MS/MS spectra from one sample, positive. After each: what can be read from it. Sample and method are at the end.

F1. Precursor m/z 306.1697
Main peaks (10-100%) at m/z 274.143 [C16H20NO3+] / 288.159 [C17H22NO3+] / 306.169 [C17H24NO4+ (precursor)].
Other peaks (0-10%) at m/z 96.080 [C6H10N+] / 205.085 [C12H13O3+] / 228.137 [C15H18NO+] / 247.109 / 256.132 [C16H18NO2+] / 260.163 [C16H22NO2+] / 261.122 / 262.216 / 274.106 / 275.138 / 279.134 / 279.168 / 289.118 / 289.155.
C17H24NO4+; most likely C17H23NO4 as [M+H]+. No structure assigned. It comes off at 190 s.
Ranked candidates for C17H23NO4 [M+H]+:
COC1CC=C2CCN3CCCC4(O)COC(=O)C=C4C23C1, p=22%
COC1CC=C2CCN3CCCC4(CO)OC(=O)C=C4C23C1, p=8%
none of these, p=70%

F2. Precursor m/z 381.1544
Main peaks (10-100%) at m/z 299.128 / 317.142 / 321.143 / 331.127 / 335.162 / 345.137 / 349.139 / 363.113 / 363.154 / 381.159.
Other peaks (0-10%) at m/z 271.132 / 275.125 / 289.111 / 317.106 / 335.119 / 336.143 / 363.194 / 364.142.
Composition C19H25O8+; not identified further. This scan alone may not settle the call. It comes off at 213 s.

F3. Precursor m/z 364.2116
Main peaks (10-100%) at m/z 364.211 [C20H30NO5+ (precursor)].
Other peaks (0-10%) at m/z 315.134 / 319.127 / 332.184 [C19H26NO4+] / 333.107 / 333.144 / 333.188 / 347.122 / 347.159.
Tentative composition C20H30NO5+. It comes off at 184 s.

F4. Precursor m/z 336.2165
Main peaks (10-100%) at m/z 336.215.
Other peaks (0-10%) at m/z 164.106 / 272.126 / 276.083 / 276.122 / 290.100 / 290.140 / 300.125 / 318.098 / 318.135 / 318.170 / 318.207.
Likely calcium adduct ion: CaC13H34N3O4+. It comes off at 199 s.

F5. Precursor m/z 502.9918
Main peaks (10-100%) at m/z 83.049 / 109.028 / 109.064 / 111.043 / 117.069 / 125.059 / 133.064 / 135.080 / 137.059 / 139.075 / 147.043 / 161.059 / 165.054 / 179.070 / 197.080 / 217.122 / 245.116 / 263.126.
Fragments with one fitting formula: 137.059 C8H9O2+, 135.080 C9H11O+, 125.059 C7H9O2+, 117.069 C9H9+, 111.043 C6H7O2+, 109.064 C7H9O+, 109.028 C6H5O2+, 83.049 C5H7O+. It comes off at 201 s.

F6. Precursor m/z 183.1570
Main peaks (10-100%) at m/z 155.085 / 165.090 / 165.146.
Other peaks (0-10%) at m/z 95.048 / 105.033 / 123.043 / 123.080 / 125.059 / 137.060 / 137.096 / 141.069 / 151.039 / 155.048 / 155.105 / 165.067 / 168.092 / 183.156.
Neutral losses: H2O to 165.146. It comes off at 186 s.

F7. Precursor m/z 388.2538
Main peaks (10-100%) at m/z 89.059 [C4H9O2+] / 133.085 [C6H13O3+] / 177.111 [C8H17O4+] / 371.226 [C16H35O9+].
Other peaks (0-10%) at m/z 107.070 [C4H11O3+] / 221.138 / 283.173 / 327.199 / 370.175.
Likely Octaethylene glycol, OCCOCCOCCOCCOCCOCCOCCOCCO (C16H34O9, [M+NH4]+). It comes off at 193 s.
Ranked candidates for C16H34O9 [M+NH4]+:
Octaethylene glycol, OCCOCCOCCOCCOCCOCCOCCOCCO, p=89%
none of these, p=11%

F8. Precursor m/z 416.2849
Main peaks (10-100%) at m/z 89.059 [C4H9O2+] / 133.085 [C6H13O3+] / 177.111 [C8H17O4+] / 371.226 [C16H35O9+].
Other peaks (0-10%) at m/z 107.070 [C4H11O3+] / 134.089 / 221.137 / 239.148 / 283.174 [C12H27O7+] / 327.200 [C14H31O8+].
C18H42NO9+; most likely C18H38O9 as [M+NH4]+. No structure assigned. It comes off at 194 s.
Ranked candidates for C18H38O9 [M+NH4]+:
3,6,9,12,15,18,21,24-octaoxahexacosan-1-ol, CCOCCOCCOCCOCCOCCOCCOCCOCCO, p=41%
none of these, p=59%

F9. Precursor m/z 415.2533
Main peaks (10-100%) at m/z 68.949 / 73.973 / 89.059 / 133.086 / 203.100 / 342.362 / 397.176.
Composition C18H39O10+; not identified further. It comes off at 208 s.

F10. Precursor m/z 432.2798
Main peaks (10-100%) at m/z 89.059 [C4H9O2+] / 133.085 [C6H13O3+] / 177.112 [C8H17O4+] / 414.157.
Other peaks (0-10%) at m/z 87.044 [C4H7O2+] / 107.070 [C4H11O3+] / 221.139 / 305.163 / 368.150 / 372.150 / 386.126 / 386.164 / 396.148 / 400.146 / 404.176 / 414.119 / 414.195 / 415.252 [C18H39O10+].
Likely Nonaethylene glycol, OCCOCCOCCOCCOCCOCCOCCOCCOCCO (C18H38O10, [M+NH4]+). It comes off at 210 s.
Ranked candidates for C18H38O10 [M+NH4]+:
Nonaethylene glycol, OCCOCCOCCOCCOCCOCCOCCOCCOCCO, p=83%
none of these, p=17%

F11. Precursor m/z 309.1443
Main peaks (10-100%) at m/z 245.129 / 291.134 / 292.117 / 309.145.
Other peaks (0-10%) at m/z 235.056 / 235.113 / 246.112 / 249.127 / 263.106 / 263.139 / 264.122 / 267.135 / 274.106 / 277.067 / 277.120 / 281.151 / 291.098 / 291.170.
Neutral losses: NH3 to 292.117, H2O to 291.134, H2O + NH3 to 274.106, CH3NO to 264.122. It comes off at 200 s.

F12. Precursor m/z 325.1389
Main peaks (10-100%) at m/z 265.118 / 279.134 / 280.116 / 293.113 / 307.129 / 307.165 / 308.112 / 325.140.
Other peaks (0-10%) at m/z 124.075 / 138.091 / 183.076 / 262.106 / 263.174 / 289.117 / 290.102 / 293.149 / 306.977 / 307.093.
C15H21N2O6+; most likely C15H20N2O6 as [M+H]+. No structure assigned. It comes off at 186 s.

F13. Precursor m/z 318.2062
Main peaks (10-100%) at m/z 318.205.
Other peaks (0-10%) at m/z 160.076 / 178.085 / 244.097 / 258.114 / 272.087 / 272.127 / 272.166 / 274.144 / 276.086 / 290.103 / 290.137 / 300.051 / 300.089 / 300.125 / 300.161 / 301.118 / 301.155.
Tentative composition C19H28NO3+. Another ion of the same compound would help confirm this. It comes off at 191 s.

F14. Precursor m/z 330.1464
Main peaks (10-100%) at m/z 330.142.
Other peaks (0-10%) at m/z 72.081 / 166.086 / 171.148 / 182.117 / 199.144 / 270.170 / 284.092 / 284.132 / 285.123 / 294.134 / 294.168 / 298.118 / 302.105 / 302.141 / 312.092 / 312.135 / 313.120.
Neutral losses: H2O to 312.135, CH4O to 298.118, HCl to 294.168, CH3NO to 285.123. Fragments with one fitting formula: 171.148 C9H19N2O+, 166.086 C9H12NO2+, 72.081 C4H10N+. It comes off at 203 s.

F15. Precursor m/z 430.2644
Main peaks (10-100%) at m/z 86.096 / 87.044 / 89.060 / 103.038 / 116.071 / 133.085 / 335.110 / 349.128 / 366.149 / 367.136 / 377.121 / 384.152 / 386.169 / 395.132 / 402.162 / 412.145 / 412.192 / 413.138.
Tentative composition C18H40NO10+. This scan alone may not settle the call. It comes off at 198 s.

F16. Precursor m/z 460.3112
Main peaks (10-100%) at m/z 89.059 [C4H9O2+] / 133.085 [C6H13O3+] / 177.111 [C8H17O4+] / 379.137 / 414.157 / 424.150 / 442.148 / 442.195.
Other peaks (0-10%) at m/z 86.096 / 87.044 [C4H7O2+] / 103.039 [C4H7O3+] / 107.070 [C4H11O3+] / 135.080 [C9H11O+] / 197.232 / 361.127 / 396.146 / 398.169 / 443.142.
Tentative composition C20H46NO10+. It comes off at 210 s.
Ranked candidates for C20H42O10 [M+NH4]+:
OCCOCCOCCOCCOCCCCOCCOCCOCCOCCO, p=32%
none of these, p=68%

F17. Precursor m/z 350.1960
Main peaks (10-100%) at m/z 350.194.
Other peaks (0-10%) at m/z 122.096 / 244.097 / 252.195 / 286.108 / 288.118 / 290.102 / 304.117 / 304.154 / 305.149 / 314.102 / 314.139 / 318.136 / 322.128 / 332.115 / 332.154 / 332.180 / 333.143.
Neutral losses: C2H6O to 304.154. Fragments with one fitting formula: 122.096 C8H12N+. It comes off at 189 s.

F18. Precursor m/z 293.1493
Main peaks (10-100%) at m/z 275.139 [C15H19N2O3+] / 293.150 [C15H21N2O4+ (precursor)].
Other peaks (0-10%) at m/z 120.080 [C8H10N+] / 124.075 [C7H10NO+] / 139.063 / 146.081 [C6H12NO3+] / 219.115 / 229.152 / 233.132 / 247.107 [C13H15N2O3+] / 247.145 / 248.128 [C14H18NO3+] / 249.159 [C14H21N2O2+] / 261.123 [C14H17N2O3+] / 265.124 / 275.103 / 276.086 / 276.121 [C15H18NO4+].
Composition C15H21N2O4+; not identified further. This scan alone may not settle the call. It comes off at 183 s.
Ranked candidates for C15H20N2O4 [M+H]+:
Bripiodionen, CC(C)C1OC(=C2C(=O)C(CC(N)=O)N=C2O)C=CC1C, p=10%
Epiderstatin, CC1CC(C)C(O)=NC1=CC(=O)CC1CC(=O)N=C(O)C1, p=7%
none of these, p=83%

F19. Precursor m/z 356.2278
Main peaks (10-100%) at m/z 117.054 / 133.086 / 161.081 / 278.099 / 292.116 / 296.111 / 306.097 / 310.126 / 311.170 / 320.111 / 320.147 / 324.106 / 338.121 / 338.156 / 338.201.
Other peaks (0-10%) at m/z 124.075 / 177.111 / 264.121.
Neutral losses: C2H7N to 311.170. Fragments with one fitting formula: 133.086 C6H13O3+, 124.075 C7H10NO+, 117.054 C5H9O3+. Often a marker: 133.086 (polyethylene glycol unit); isomers are possible. It comes off at 203 s.

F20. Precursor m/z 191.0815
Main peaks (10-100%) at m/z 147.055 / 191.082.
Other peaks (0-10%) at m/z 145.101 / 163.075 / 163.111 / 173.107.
Candidate ion formulas, none certain: C10H11N2O2+ (score 0.63, explains 60%). The first would be C10H10N2O2 as [M+H]+. It comes off at 187 s.

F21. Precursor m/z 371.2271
Main peaks (10-100%) at m/z 89.059 [C4H9O2+] / 133.085 [C6H13O3+] / 177.111 [C8H17O4+] / 371.230 [C16H35O9+ (precursor)].
Other peaks (0-10%) at m/z 87.044 [C4H7O2+] / 107.070 [C4H11O3+] / 131.070 [C6H11O3+] / 191.070 [C11H11O3+] / 325.111 / 327.201 / 353.114 / 353.147.
[M+H]+ of C16H34O9; best candidate, uncertain: Octaethylene glycol, OCCOCCOCCOCCOCCOCCOCCOCCO. It comes off at 193 s.
Ranked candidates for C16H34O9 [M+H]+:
Octaethylene glycol, OCCOCCOCCOCCOCCOCCOCCOCCO, p=56%
none of these, p=44%

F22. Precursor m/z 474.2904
Main peaks (10-100%) at m/z 85.064 [C5H9O+] / 87.044 [C4H7O2+] / 89.059 [C4H9O2+] / 103.038 [C4H7O3+] / 124.075 / 131.070 [C6H11O3+] / 133.085 [C6H13O3+] / 147.065 [C6H11O4+] / 175.096 [C8H15O4+] / 177.112 [C8H17O4+] / 428.129 / 428.175 / 438.161 / 442.153 / 456.167 / 456.209.
Other peaks (0-10%) at m/z 295.693 / 442.201.
C20H44NO11+; most likely C20H40O11 as [M+NH4]+. No structure assigned. This scan alone may not settle the call. It comes off at 212 s.
Ranked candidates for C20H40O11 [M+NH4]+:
CCOC(=O)COCCOCCOCCOCCOCCOCCOCCOCCO (in silico), p=9%
COC(=O)CCOCCOCCOCCOCCOCCOCCOCCOCCO, p=3%
none of these, p=88%

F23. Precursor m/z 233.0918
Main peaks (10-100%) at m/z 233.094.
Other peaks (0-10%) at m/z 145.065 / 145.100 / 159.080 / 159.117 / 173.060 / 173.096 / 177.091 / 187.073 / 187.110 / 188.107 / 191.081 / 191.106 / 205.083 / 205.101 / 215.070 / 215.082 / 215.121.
Neutral losses: C2H2O to 191.081. Fragments with one fitting formula: 145.100 C11H13+. It comes off at 191 s.

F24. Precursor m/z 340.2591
Main peaks (10-100%) at m/z 209.164 [C12H21N2O+] / 227.175 [C12H23N2O2+] / 322.248 [C18H32N3O2+] / 340.259 [C18H34N3O3+ (precursor)].
Other peaks (0-10%) at m/z 322.132.
Likely O=C1CCCCCNC(=O)CCCCCNC(=O)CCCCCN1 (C18H33N3O3, [M+H]+). Class: Lactams. It comes off at 200 s.
Ranked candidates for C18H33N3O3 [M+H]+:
O=C1CCCCCNC(=O)CCCCCNC(=O)CCCCCN1, p=74%
none of these, p=26%

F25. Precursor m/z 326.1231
Main peaks (10-100%) at m/z 206.080 [C11H12NO3+] / 212.127 [C11H18NO3+] / 248.091 [C13H14NO4+] / 262.106 [C14H16NO4+] / 266.101 [C13H16NO5+] / 276.085 [C14H14NO5+] / 276.122 / 280.117 [C14H18NO5+] / 290.103 / 294.097 / 308.113 / 308.150 / 308.186.
Other peaks (0-10%) at m/z 234.111 [C13H16NO3+] / 252.159 / 280.154 / 290.139 / 308.222.
Tentatively O=C(O)CCCC(NC(Cc1ccc(O)cc1)C(=O)O)C(=O)O or a related isomer (C15H19NO7, [M+H]+). It comes off at 202 s.
Ranked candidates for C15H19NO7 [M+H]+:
O=C(O)CCCC(NC(Cc1ccc(O)cc1)C(=O)O)C(=O)O, p=26%
CC(=O)OC(C)C(NC(Cc1ccc(O)cc1)C(=O)O)C(=O)O, p=18%
none of these, p=56%

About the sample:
Source given for the study: environmental samples
Mass spectrometer: LTQ Orbitrap Elite
Material: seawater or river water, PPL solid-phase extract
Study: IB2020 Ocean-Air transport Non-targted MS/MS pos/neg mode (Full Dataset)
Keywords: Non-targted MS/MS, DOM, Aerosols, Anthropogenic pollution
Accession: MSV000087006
